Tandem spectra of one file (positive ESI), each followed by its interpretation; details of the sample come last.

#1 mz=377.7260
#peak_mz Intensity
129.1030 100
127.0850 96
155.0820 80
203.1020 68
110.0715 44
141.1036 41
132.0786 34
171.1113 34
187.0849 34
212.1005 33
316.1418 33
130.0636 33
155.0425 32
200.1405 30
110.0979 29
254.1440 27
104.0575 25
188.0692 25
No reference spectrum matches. No formula scored well. Fragments with one fitting formula: 129.1030 C6H13N2O+. tR 2.6 min.

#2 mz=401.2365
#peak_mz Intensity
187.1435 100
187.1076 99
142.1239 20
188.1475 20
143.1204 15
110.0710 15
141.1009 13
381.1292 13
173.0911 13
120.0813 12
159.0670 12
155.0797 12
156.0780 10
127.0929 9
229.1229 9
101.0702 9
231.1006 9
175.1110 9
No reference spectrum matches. No formula scored well. Fragments with one fitting formula: 173.0911 C7H13N2O3+, 120.0813 C8H10N+, 101.0702 C4H9N2O+. tR 1.4 min.

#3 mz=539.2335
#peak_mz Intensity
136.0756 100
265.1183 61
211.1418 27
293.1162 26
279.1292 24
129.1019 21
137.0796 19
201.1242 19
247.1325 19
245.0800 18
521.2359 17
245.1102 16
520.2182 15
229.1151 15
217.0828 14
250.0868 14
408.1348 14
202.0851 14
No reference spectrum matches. No formula scored well. tR 3.0 min.

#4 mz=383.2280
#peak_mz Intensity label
229.1547 100 C11H21N2O3+ loss of C7H10N2O2
155.0815 65 C7H11N2O2+
127.0858 51 C6H11N2O+
286.1744 27 C13H24N3O4+ loss of C5H7NO
173.1270 25 C8H17N2O2+
91.0521 18
128.1027 18
230.1527 18 C15H20NO+ loss of C3H11N3O4
112.0799 16
128.0829 16
205.1033 15
183.1470 14
120.0808 14 C8H10N+
173.0994 14
165.0538 13 C9H9O3+
166.0744 13 C8H10N2O2+•
270.1456 13
331.2128 13
Likely formula C18H30N4O5 ([M+H]+, ion C18H31N4O5+). tR 2.5 min.
Chance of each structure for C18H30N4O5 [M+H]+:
- CC(C)CC(NC(=O)C1CCCN1C(=O)CNC(=O)C1CCCN1)C(=O)O (in silico) 0.06
- CCC(C)C(NC(=O)C1CCCN1C(=O)CNC(=O)C1CCCN1)C(=O)O (in silico) 0.06
- not listed 0.88

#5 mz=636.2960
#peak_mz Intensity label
234.1227 100 C12H16N3O2+
390.1725 60
229.1189 44
118.0846 42
262.1180 40 C13H16N3O3+
165.0987 37 C4H13N4O3+
120.0789 36
217.0961 35 C12H13N2O2+
258.1085 33
373.1462 33
357.1711 32
241.0806 31 C10H13N2O5+
356.1236 31 C18H18N3O5+
230.1146 31
358.1674 27
634.3584 26
259.1012 24
130.0645 23 C9H8N+
Likely formula C28H41N7O10 ([M+H]+, ion C28H42N7O10+). This scan alone may not settle the call. tR 3.2 min.
Chance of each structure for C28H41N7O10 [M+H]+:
- CC(C)C(NC(=O)C(CCC(=O)O)NC(=O)C(CCC(N)=O)NC(=O)C(Cc1ccccc1)NC(=O)C(N)CC(N)=O)C(=O)O (in silico) 0.16
- not listed 0.84

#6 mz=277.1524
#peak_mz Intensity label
188.0706 100 C11H10NO2+ loss of C4H11NO
146.0588 66 C9H8NO+ loss of C6H13NO2
159.0914 26 C10H11N2+ loss of C5H10O3
149.0221 25 C8H5O3+ loss of C7H16N2
118.0641 22 C8H8N+ loss of C7H13NO3
145.0866 19 C7H13O3+ loss of C8H8N2
189.0720 17
205.0962 17 C11H13N2O2+ loss of C4H8O
130.0650 17 C9H8N+ loss of C6H13NO3
233.1233 15
147.0635 15
152.9424 14
191.0854 13
117.0667 12 C4H9N2O2+ loss of C11H12O
143.0692 12 C7H11O3+ loss of C8H10N2
170.0641 12
144.0802 11 C10H10N+ loss of C5H11NO3
131.9630 10
Likely formula C15H20N2O3 ([M+H]+, ion C15H21N2O3+). This scan alone may not settle the call. tR 1.9 min.

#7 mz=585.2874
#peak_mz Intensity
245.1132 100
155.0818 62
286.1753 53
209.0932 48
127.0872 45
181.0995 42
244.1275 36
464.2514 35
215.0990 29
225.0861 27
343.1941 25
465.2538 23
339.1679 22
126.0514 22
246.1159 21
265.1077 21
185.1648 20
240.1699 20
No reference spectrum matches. No formula scored well. Fragments with one fitting formula: 127.0872 C6H11N2O+. tR 2.5 min.

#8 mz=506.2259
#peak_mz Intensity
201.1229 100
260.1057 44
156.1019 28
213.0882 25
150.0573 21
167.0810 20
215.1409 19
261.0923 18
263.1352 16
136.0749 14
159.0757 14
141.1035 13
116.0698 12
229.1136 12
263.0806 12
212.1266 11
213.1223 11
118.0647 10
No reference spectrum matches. No formula scored well. Fragments with one fitting formula: 159.0757 C6H11N2O3+, 118.0647 C8H8N+, 116.0698 C5H10NO2+. tR 3.1 min.

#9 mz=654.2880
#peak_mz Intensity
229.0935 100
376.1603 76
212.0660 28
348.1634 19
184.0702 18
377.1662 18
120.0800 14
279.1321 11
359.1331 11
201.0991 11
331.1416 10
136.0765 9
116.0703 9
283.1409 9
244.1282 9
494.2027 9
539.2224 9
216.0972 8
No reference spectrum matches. No formula scored well. Fragments with one fitting formula: 136.0765 C8H10NO+, 120.0800 C8H10N+, 116.0703 C5H10NO2+. tR 3.7 min.

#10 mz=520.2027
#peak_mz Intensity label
188.0703 100 C11H10NO2+
173.0916 90 C7H13N2O3+
205.0956 48 C11H13N2O2+
201.0875 48 C8H13N2O4+
159.0912 44 C10H11N2+
187.1071 43 C8H15N2O3+
320.1211 38
159.1125 37 C7H15N2O2+
213.1236 26 C10H17N2O3+
155.0815 26 C7H11N2O2+
174.0925 25
244.1259 24 C5H18N5O6+
274.1158 24
316.1156 24
227.0684 23
214.1158 21
286.1707 21
185.1657 21 C10H21N2O+
Best ion formula, uncertain: C23H30N5O9+. tR 3.0 min.
Chance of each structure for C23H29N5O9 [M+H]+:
- CC(N)C(=O)NC(CCC(=O)O)C(=O)NC(CC(=O)O)C(=O)NC(Cc1c[nH]c2ccccc12)C(=O)O (in silico) 0.06
- CC(NC(=O)C(N)CCC(=O)O)C(=O)NC(CC(=O)O)C(=O)NC(Cc1c[nH]c2ccccc12)C(=O)O (in silico) 0.04
- not listed 0.90

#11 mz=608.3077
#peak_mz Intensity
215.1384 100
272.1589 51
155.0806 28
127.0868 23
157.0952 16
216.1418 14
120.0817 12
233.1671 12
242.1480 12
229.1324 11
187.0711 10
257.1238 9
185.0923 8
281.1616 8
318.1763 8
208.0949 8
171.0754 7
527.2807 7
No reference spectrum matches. No formula scored well. Fragments with one fitting formula: 127.0868 C6H11N2O+. tR 3.2 min.

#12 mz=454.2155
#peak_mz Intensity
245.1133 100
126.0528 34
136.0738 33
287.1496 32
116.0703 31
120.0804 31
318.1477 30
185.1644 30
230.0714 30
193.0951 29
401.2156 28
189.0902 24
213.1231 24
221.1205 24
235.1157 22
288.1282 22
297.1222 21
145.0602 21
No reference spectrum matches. No formula scored well. Fragments with one fitting formula: 145.0602 C5H9N2O3+, 120.0804 C8H10N+, 116.0703 C5H10NO2+. Possible markers: 120.0804 (phenylalanine immonium). tR 2.4 min.

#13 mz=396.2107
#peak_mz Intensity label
136.0760 100 C8H10NO+
120.0788 34
137.0755 32
249.1591 24 C14H21N2O2+ loss of C5H9NO4
187.1078 16 C8H15N2O3+
185.0582 15
107.0596 13 C6H7N2+
217.0903 13
219.1507 13
166.0842 12
297.1078 12 C13H17N2O6+ loss of C6H13N
250.1230 11 C17H16NO+ loss of C2H14N2O5
119.0463 10
250.2341 10
328.1555 9
228.0528 9
131.0263 9
318.1916 9 C15H28NO6+ loss of C4H2N2
Best ion formula, uncertain: C19H30N3O6+. This scan alone may not settle the call. tR 1.6 min.

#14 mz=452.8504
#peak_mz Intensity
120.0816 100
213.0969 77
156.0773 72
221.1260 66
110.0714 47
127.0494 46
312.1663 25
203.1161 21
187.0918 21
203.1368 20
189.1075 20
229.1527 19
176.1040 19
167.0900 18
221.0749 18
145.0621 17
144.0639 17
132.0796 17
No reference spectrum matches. No formula scored well. Fragments with one fitting formula: 127.0494 C5H7N2O2+, 120.0816 C8H10N+. Possible markers: 120.0816 (phenylalanine immonium). tR 3.9 min.

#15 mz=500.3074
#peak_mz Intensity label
217.1180 100 C9H17N2O4+
143.1167 33 C7H15N2O+
171.1126 29 C8H15N2O2+
272.1222 26 C11H18N3O5+
242.1504 20 C11H20N3O3+
187.1050 18
215.1370 15
218.1201 14
243.1340 12 C11H19N2O4+
330.2043 11 C20H28NO3+ loss of C3H14N4O4
157.0996 10 C12H13+
201.1232 10 C9H17N2O3+
197.1322 10 C15H17+
258.1435 9 C11H20N3O4+
131.1162 9
201.0873 8 C8H13N2O4+
110.0704 8 C5H8N3+
116.0684 8
Best ion formula, uncertain: C23H42N5O7+. tR 3.3 min.

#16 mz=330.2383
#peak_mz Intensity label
136.0754 100 C8H10NO+ loss of C8H22N2O3
185.1645 42 C10H21N2O+ loss of C6H11NO3
245.1066 23
119.0505 18
231.1670 18
213.1592 15 C11H21N2O2+ loss of C5H11NO2
137.0812 12
120.0791 11
288.1505 11
183.1499 10 C10H19N2O+ loss of C6H13NO3
217.1508 10
91.0535 10 C7H7+
110.0706 9 C5H8N3+
118.0648 7 C8H8N+
102.0534 7
187.1430 7 C9H19N2O2+ loss of C7H13NO2
118.0835 6
301.1759 6
Likely formula C16H31N3O4 ([M+H]+, ion C16H32N3O4+). This scan alone may not settle the call. tR 3.0 min.
Chance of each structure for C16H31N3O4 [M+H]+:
- Val-Val-Ile, CCC(C)C(NC(=O)C(NC(=O)C(N)C(C)C)C(C)C)C(=O)O 0.29
- COC(=O)C(NC(=O)C(NC(=O)C(N)C(C)C)C(C)C)C(C)C 0.04
- not listed 0.67

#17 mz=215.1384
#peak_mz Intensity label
162.1115 100 C7H16NO3+ loss of C3H3N
154.1220 44 C9H16NO+ loss of CH3NO2
103.0398 21 C4H7O3+ loss of C6H12N2
144.1031 20
130.0657 15 C9H8N+ loss of CH11NO3
163.1152 15
109.0635 13 C7H9O+ loss of C3H10N2O2
157.0704 11
98.0517 11
89.0696 11 C3H9N2O+ loss of C7H10O2
109.1012 11 C8H13+ loss of C2H6N2O3
169.1237 10
97.0132 10
197.0817 9
199.1128 9
145.1008 9
184.0875 9
131.9260 9
Best ion formula, uncertain: C10H19N2O3+. tR 4.0 min.

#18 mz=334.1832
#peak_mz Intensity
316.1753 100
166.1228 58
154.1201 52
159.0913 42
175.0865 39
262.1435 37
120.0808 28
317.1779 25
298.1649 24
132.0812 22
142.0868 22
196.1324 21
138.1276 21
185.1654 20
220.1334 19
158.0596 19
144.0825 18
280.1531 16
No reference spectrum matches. No formula scored well. Precursor loses C6H12O6 to 154.1201. Fragments with one fitting formula: 166.1228 C10H16NO+, 142.0868 C7H12NO2+, 138.1276 C9H16N+, 132.0812 C9H10N+, 120.0808 C8H10N+. Possible markers: 120.0808 (phenylalanine immonium). tR 0.9 min.

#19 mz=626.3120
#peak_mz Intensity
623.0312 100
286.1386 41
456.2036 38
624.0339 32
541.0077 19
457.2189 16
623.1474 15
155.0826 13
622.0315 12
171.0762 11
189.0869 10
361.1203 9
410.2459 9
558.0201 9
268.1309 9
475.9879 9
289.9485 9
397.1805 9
Best ion formula, uncertain: C27H44N7O10+. Some main peaks are unassigned, so the spectrum may be mixed. tR 2.4 min.

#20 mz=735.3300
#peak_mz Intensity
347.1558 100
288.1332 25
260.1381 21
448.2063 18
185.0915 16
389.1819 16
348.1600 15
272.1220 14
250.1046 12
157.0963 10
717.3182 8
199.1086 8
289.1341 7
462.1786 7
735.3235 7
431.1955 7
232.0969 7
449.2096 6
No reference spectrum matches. No formula scored well. tR 3.0 min.

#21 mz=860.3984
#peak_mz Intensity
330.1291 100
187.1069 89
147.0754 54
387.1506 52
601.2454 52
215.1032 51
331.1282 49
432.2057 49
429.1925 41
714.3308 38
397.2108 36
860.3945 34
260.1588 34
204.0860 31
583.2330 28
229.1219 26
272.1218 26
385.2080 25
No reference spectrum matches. No formula scored well. Fragments with one fitting formula: 147.0754 C5H11N2O3+. tR 3.6 min.

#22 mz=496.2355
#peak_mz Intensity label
316.1745 100 C15H26NO6+ loss of C6H12O6
334.1839 47 C15H28NO7+ loss of C6H10O5
172.1318 32 C9H18NO2+
317.1792 26
166.1219 21 C10H16NO+
154.1226 17 C9H16NO+
478.2258 16 C21H36NO11+ loss of H2O
262.1490 15
496.2358 13 C21H38NO12+ (precursor)
146.0564 13
479.2296 13
250.1429 12 C14H20NO3+
280.1538 12
136.0782 12
127.0417 12 C9H5N+•
298.1673 11
270.1510 11
460.2259 11
Best ion formula, uncertain: C21H38NO12+. This scan alone may not settle the call. tR 1.1 min.

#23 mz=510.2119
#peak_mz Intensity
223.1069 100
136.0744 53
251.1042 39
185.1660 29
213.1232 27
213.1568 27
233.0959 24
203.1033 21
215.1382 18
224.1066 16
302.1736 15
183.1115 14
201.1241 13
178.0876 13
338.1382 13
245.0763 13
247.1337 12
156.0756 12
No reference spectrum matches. No formula scored well. tR 3.2 min.

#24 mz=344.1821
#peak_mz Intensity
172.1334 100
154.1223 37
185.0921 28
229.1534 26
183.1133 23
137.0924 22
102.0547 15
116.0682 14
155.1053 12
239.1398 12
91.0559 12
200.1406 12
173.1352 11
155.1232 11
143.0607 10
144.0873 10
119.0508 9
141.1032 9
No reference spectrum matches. No formula scored well. Fragments with one fitting formula: 172.1334 C9H18NO2+, 102.0547 C4H8NO2+. tR 1.3 min.

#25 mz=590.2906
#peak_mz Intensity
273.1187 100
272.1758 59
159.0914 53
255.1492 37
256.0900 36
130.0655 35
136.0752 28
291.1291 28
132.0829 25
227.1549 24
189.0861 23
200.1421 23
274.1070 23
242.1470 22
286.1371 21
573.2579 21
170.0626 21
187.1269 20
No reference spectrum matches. No formula scored well. Fragments with one fitting formula: 130.0655 C9H8N+. Possible markers: 130.0655 (indole methylene). tR 3.1 min.

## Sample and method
Organisms in the study include: Homo sapiens, Rattus norvegicus
Instrument: maXis
Preparation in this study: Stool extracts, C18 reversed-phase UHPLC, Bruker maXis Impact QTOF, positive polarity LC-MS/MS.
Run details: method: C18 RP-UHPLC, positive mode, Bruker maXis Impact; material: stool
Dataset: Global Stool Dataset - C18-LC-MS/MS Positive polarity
